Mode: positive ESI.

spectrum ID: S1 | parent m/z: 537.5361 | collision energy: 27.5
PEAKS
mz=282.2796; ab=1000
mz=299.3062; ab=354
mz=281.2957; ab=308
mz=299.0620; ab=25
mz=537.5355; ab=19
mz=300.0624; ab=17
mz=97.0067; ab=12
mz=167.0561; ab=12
[M+H]+ of C34H68N2O2; probably N-[2-(hexadecanoylamino)ethyl]hexadecanamide, CCCCCCCCCCCCCCCC(=O)NCCNC(=O)CCCCCCCCCCCCCCC or a near isomer. Likely class: Fatty Acyls. (p = 0.73). RT = 12.8 min.
Structure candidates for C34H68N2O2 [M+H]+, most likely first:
  N-[2-(hexadecanoylamino)ethyl]hexadecanamide, CCCCCCCCCCCCCCCC(=O)NCCNC(=O)CCCCCCCCCCCCCCC: 73%
  2-hexyl-N-[2-(2-hexyldecanoylamino)ethyl]decanamide, CCCCCCCCC(CCCCCC)C(=O)NCCNC(=O)C(CCCCCC)CCCCCCCC: 4%
  other: 23%
Peak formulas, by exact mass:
  m/z 537.5355 C34H69N2O2+ (precursor)
  m/z 299.3062 C18H39N2O+
  m/z 282.2796 C18H36NO+
  m/z 281.2957 C18H37N2+

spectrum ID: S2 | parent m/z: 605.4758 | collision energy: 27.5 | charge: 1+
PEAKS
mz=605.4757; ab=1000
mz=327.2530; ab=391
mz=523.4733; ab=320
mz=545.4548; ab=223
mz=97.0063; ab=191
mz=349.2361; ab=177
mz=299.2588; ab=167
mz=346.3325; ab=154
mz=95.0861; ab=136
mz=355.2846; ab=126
Best ion formula, uncertain: C35H66NaO6+. (p = 0.62). RT = 12.8 min.
Peak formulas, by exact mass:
  m/z 605.4757 C35H66NaO6+ (precursor)
  m/z 545.4548 C33H62NaO4+ (loss of C2H4O2)
  m/z 349.2361 C19H34NaO4+
  m/z 327.2530 C17H36NaO4+
  m/z 299.2588 C18H35O3+
  m/z 95.0861 C7H11+

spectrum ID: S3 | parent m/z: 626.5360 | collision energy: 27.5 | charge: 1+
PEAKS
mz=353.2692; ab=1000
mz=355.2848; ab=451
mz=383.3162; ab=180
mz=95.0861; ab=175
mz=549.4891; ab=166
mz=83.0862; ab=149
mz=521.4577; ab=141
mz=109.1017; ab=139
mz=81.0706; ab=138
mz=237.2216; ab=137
C37H72NO6+; most likely C37H68O6 as [M+NH4]+. No structure assigned. Likely class: Glycerolipids. (p = 0.81). RT = 12.8 min.
Peak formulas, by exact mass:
  m/z 549.4891 C35H65O4+ (loss of C2H7NO2)
  m/z 521.4577 C33H61O4+
  m/z 383.3162 C23H43O4+
  m/z 355.2848 C21H39O4+
  m/z 353.2692 C21H37O4+
  m/z 237.2216 C16H29O+
  m/z 109.1017 C8H13+
  m/z 95.0861 C7H11+
  m/z 83.0862 C6H11+
  m/z 81.0706 C6H9+

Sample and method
Source: Homo sapiens
MS platform: Thermo Q Exactive Orbitrap
Preparation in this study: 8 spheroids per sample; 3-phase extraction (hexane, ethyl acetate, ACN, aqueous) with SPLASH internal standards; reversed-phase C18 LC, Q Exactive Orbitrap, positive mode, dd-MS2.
Run details: time: day 19; treatment: adipogenic differentiation cocktail; method: hexane phase; reversed phase C18; positive mode; material: Adipocyte spheroids; strain: TERT-hWA; extract: hexane phase
Data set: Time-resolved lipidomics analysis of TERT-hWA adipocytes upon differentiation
